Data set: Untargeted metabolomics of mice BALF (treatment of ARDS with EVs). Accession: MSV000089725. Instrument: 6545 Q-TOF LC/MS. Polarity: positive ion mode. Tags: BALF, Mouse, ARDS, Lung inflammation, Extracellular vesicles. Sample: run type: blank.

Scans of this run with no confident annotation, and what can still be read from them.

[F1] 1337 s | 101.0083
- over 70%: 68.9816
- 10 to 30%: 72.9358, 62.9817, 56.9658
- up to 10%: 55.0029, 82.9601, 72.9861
Reads as inorganic or metal-containing ion. Confidence 0.80.

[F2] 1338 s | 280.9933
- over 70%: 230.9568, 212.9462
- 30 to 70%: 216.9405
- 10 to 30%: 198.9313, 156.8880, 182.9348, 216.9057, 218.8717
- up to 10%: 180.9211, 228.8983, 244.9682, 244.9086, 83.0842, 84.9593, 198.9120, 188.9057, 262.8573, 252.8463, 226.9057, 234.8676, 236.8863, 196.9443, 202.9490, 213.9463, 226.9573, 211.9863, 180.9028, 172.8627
Reads as inorganic or metal-containing ion. Confidence 0.80.

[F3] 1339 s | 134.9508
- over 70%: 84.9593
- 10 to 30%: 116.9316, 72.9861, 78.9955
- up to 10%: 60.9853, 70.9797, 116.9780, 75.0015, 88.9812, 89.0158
Reads as inorganic or metal-containing ion. Confidence 0.80.

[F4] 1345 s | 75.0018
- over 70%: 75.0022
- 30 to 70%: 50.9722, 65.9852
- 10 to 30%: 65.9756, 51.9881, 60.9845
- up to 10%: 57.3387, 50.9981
Best ion formula, uncertain: CH3N2S+. Another ion of the same compound would help confirm this.

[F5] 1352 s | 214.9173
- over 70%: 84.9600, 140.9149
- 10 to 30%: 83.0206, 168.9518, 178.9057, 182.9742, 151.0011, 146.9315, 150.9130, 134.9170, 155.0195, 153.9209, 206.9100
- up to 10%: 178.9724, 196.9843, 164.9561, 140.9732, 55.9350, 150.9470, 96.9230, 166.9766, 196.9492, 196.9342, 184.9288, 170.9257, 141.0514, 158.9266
Reads as inorganic or metal-containing ion. A better scan would help confirm this. Confidence 0.69.

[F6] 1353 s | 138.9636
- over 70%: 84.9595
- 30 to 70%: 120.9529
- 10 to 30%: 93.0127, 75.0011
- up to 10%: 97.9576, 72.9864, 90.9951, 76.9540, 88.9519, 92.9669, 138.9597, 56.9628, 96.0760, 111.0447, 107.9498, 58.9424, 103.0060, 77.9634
Reads as inorganic or metal-containing ion. Confidence 0.80.

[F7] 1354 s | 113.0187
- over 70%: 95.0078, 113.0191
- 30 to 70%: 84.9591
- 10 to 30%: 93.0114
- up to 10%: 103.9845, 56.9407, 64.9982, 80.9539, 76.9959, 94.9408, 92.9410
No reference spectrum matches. No confident formula. Neutral losses: H2O to 95.0078, HF to 93.0114.

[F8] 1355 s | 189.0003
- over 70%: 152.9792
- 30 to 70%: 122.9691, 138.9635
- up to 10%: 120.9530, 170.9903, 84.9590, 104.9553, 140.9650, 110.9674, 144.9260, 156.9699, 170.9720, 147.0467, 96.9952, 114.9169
Reads as metal adduct ion. Confidence 0.56.

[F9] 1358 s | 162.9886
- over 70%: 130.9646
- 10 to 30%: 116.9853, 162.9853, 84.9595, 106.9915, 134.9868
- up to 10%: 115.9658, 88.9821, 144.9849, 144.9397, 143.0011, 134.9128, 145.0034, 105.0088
Reads as inorganic or metal-containing ion. Confidence 0.80.

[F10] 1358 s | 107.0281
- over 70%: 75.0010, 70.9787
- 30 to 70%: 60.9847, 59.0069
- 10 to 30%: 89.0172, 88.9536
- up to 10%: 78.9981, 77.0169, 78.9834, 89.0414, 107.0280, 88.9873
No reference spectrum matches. No confident formula. Neutral losses: H2O to 89.0172, CH4O to 75.0010.

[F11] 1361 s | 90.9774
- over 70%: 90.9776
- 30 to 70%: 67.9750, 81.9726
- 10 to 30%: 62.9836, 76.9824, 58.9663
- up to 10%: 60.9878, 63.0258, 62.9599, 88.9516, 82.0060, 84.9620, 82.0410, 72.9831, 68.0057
Reads as inorganic or metal-containing ion. Confidence 0.80.

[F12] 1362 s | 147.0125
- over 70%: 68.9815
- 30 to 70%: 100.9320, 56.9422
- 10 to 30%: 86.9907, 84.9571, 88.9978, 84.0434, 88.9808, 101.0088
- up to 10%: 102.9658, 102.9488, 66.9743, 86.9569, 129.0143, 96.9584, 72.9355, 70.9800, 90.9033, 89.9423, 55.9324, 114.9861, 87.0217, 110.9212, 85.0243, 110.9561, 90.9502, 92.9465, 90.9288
Reads as inorganic or metal-containing ion. Confidence 0.80.

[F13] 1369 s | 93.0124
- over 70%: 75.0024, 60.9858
Ion CH5N2OS+, likely [M+H]+ of CH4N2OS; structure open. A better scan would help confirm this. Confidence 0.76.
Possible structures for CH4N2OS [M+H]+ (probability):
- hydroxythiourea, NC(=S)NO, p=9%
- diazenyl-methyl-oxidosulfanium, C[S+]([O-])N=N, p=6%
- hydroxy (1E)-N-aminomethanimidothioate, NN=CSO, p=3%
- hydroxy carbamimidothioate, N=C(N)SO, p=3%
- not listed, p=79%

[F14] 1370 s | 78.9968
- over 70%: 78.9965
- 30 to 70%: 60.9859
Reads as inorganic or metal-containing ion. A better scan would help confirm this. Confidence 0.70.

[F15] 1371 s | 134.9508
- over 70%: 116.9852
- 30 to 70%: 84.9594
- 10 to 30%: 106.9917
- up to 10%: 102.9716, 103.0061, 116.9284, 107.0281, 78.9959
Reads as inorganic or metal-containing ion. Confidence 0.80.
